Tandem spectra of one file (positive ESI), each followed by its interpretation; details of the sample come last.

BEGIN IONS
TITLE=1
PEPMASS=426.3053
171.1371 100 C10H19O2+
409.2744 25
426.3048 19 C20H44NO8+ precursor
392.2548 9
391.2670 8 C20H39O7+ (loss of H2O + NH3)
291.1894 7
198.1517 7
237.1454 6
410.2771 6
236.1718 6
109.0985 6
267.1245 5
245.1357 5
156.0726 5
283.1889 5
276.1735 5
249.1472 4
322.2099 4
410.3263 4
85.0665 4
END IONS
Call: C20H44NO8+; most likely C20H40O8 as [M+NH4]+. No structure assigned. Class: Fatty Acyls. This scan alone may not settle the call. Observed at 297 s.
Structure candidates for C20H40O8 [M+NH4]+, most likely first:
  29% CCCCCCCC(=O)OCCOCCOCCOCCOCCOCCO
  24% CCCCC(CC)C(=O)OCCOCCOCCOCCOCCOCCO
  47% not listed

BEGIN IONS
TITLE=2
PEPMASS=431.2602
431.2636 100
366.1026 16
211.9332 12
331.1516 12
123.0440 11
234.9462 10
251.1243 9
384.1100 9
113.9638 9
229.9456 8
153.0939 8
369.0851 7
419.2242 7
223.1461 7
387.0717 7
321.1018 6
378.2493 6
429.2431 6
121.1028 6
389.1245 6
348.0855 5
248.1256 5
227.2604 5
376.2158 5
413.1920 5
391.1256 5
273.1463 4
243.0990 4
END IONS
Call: The ion is C20H40NaO8+. This ion alone may not settle the call. Observed at 298 s.

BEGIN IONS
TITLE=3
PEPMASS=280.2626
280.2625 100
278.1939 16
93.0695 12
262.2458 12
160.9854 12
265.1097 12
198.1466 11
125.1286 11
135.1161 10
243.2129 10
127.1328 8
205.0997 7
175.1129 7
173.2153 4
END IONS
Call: Tentative composition C18H34NO+. This scan alone may not settle the call. Observed at 298 s.

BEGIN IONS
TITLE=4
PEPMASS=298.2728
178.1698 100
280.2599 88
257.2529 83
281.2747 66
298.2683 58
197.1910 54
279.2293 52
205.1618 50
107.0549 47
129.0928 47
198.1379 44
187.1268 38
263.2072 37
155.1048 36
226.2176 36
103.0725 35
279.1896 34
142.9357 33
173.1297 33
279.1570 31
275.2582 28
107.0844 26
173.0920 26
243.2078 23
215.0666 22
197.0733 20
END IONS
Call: The ion is C18H36NO2+. Observed at 298 s.

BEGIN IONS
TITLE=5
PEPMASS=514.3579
171.1374 100 C10H19O2+
514.3576 48 C24H52NO10+ precursor
497.3320 21 C24H49O10+ (loss of NH3)
172.1417 9
END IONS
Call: [M+NH4]+ of C24H48O10; a weak lead is CCCCCCCC(=O)OCCOCCOCCOCCOCCOCCOCCOCCO or something close to it. Class: Fatty Acyls. Observed at 299 s.
Structure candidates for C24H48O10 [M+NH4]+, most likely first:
  42% CCCCCCCC(=O)OCCOCCOCCOCCOCCOCCOCCOCCO
  23% CCCCC(CC)C(=O)OCCOCCOCCOCCOCCOCCOCCOCCO
  35% not listed

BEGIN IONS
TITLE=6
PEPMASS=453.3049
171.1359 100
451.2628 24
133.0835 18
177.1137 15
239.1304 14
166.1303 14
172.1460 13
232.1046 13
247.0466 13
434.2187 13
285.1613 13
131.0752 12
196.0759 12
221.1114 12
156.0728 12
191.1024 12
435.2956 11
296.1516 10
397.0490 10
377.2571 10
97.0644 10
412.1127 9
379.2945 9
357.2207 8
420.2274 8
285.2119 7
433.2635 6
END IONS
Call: The ion is C22H45O9+. This scan alone may not settle the call. Some main peaks are unassigned, so the spectrum may be mixed. Observed at 300 s.

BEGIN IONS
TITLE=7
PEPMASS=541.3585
171.1373 100 C10H19O2+
541.3578 13 C26H53O11+ precursor
172.1409 11
133.0852 7 C6H13O3+
END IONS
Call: [M+H]+ of C26H52O11; best candidate, uncertain: CCCCCCCC(=O)OCCOCCOCCOCCOCCOCCOCCOCCOCCO. Class: Fatty Acyls. Observed at 300 s.
Structure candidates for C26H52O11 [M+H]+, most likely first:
  52% CCCCCCCC(=O)OCCOCCOCCOCCOCCOCCOCCOCCOCCO
  14% CCCCC(CC)C(=O)OCCOCCOCCOCCOCCOCCOCCOCCOCCO
  34% not listed

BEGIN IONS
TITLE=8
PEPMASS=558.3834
171.1375 100 C10H19O2+ (*CCOC(=O)CCCCCCC)
558.3860 64 C26H56NO11+ precursor
541.3597 23 C26H53O11+ (loss of NH3)
172.1409 9
542.3627 6
END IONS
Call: Likely CCCCCCCC(=O)OCCOCCOCCOCCOCCOCCOCCOCCOCCO (C26H52O11, [M+NH4]+). Class: Fatty Acyls. Observed at 301 s.
Structure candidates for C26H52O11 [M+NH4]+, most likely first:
  73% CCCCCCCC(=O)OCCOCCOCCOCCOCCOCCOCCOCCOCCO
  5% CCCCC(CC)C(=O)OCCOCCOCCOCCOCCOCCOCCOCCOCCO
  22% not listed

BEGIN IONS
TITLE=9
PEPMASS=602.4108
171.1366 100 C10H19O2+
602.4096 73 C28H60NO12+ precursor
585.3863 14 C28H57O12+ (loss of NH3)
172.1392 9
133.0880 7
177.1099 5
END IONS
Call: Tentative composition C28H60NO12+. This ion alone may not settle the call. Observed at 302 s.

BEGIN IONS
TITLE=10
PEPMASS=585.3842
171.1371 100 C10H19O2+
585.3840 13 C28H57O12+ precursor
172.1407 11
133.0863 6 C6H13O3+
303.2166 6 C16H31O5+
177.1103 4
END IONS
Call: [M+H]+ of C28H56O12; best candidate, uncertain: CCCCCCCC(=O)OCCOCCOCCOCCOCCOCCOCCOCCOCCOCCO. Observed at 302 s.
Structure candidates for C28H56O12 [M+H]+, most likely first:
  55% CCCCCCCC(=O)OCCOCCOCCOCCOCCOCCOCCOCCOCCOCCO
  11% CCCCC(CC)C(=O)OCCOCCOCCOCCOCCOCCOCCOCCOCCOCCO
  34% not listed

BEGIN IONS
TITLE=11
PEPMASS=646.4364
171.1374 100 C10H19O2+ (*CCOC(=O)CCCCCCC)
646.4349 76 C30H64NO13+ precursor
629.4097 14 C30H61O13+ (loss of NH3)
172.1403 12
133.0846 6 C6H13O3+ (*CCOCCOCCO)
177.1129 4 C8H17O4+ (*CCOCCOCCOCCO)
630.4145 4
END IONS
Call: Likely CCCCCCCC(=O)OCCOCCOCCOCCOCCOCCOCCOCCOCCOCCOCCO (C30H60O13, [M+NH4]+). Class: Fatty Acyls. Observed at 302 s.
Structure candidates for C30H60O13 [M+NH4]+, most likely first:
  72% CCCCCCCC(=O)OCCOCCOCCOCCOCCOCCOCCOCCOCCOCCOCCO
  7% CCCCC(CC)C(=O)OCCOCCOCCOCCOCCOCCOCCOCCOCCOCCOCCO
  21% not listed

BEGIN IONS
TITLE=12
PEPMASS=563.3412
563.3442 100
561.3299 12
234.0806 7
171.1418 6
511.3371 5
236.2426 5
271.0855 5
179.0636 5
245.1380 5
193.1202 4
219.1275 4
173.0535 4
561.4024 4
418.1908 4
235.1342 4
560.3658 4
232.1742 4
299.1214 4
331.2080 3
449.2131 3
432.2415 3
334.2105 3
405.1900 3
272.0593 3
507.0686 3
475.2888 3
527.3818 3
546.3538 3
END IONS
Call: The ion is C26H52NaO11+. This ion alone may not settle the call. Observed at 302 s.

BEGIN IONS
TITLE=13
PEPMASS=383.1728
225.0060 100 C6H9O7S+
143.0334 26 C6H7O4+
145.0455 22
381.1885 16
243.0167 13 C6H11O8S+
188.1619 11
171.1382 10 C10H19O2+
253.1013 8
244.0168 7
276.9980 7
381.2400 7
144.0350 7
194.1220 7
366.2754 7
227.0016 6
365.3379 6
291.1178 6
307.0959 5
127.1108 5 C8H15O+
206.9955 5 C6H7O6S+
281.1031 5 C11H21O6S+
178.9991 5 C5H7O5S+
356.2403 5
229.0977 4
245.0632 4
345.2917 4
217.0581 4
293.1729 4
END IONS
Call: Tentative composition C16H31O8S+. Observed at 303 s.

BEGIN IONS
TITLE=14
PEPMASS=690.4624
171.1376 100 C10H19O2+ (*CCOC(=O)CCCCCCC)
690.4626 62 C32H68NO14+ precursor
673.4320 8 C32H65O14+ (loss of NH3)
172.1432 5
END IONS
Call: Likely CCCCCCCC(=O)OCCOCCOCCOCCOCCOCCOCCOCCOCCOCCOCCOCCO (C32H64O14, [M+NH4]+). Class: Fatty Acyls. Observed at 304 s.
Structure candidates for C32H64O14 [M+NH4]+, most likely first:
  76% CCCCCCCC(=O)OCCOCCOCCOCCOCCOCCOCCOCCOCCOCCOCCOCCO
  24% not listed

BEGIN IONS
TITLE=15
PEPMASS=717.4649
171.1381 100 C10H19O2+
717.4642 37 C34H69O15+ precursor
172.1407 23
309.1861 22 C21H25O2+
241.1773 11
303.2137 10 C16H31O5+
177.1107 9 C8H17O4+
349.2398 9
283.1768 8 C12H27O7+
147.1140 8
161.0965 8 C11H13O+
181.1269 7
419.2694 7
145.0521 6
221.1315 6 C17H17+
354.1355 6
361.1754 6
557.3105 6
503.0515 6
567.3148 6
249.1543 6
267.1774 6
715.3699 6
163.1104 6 C11H15O+
227.1734 6
339.1927 6 C22H27O3+
401.2733 6
89.0639 5
END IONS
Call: [M+H]+ of C34H68O15; best candidate, uncertain: CCCCCCCC(=O)OCCOCCOCCOCCOCCOCCOCCOCCOCCOCCOCCOCCOCCO. Class: Fatty Acyls. This scan alone may not settle the call. Observed at 305 s.
Structure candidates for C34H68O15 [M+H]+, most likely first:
  68% CCCCCCCC(=O)OCCOCCOCCOCCOCCOCCOCCOCCOCCOCCOCCOCCOCCO
  32% not listed

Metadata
Organism: Homo sapiens
Acquired on: maXis
Preparation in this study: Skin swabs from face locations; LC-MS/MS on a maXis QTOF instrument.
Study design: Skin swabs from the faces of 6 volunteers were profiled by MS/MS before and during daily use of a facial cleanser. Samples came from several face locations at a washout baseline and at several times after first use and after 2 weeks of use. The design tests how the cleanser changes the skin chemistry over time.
Treatment: Colgate facial cleanser
Time: day 1, 8 hours after first use
Material: facial skin swab
Project: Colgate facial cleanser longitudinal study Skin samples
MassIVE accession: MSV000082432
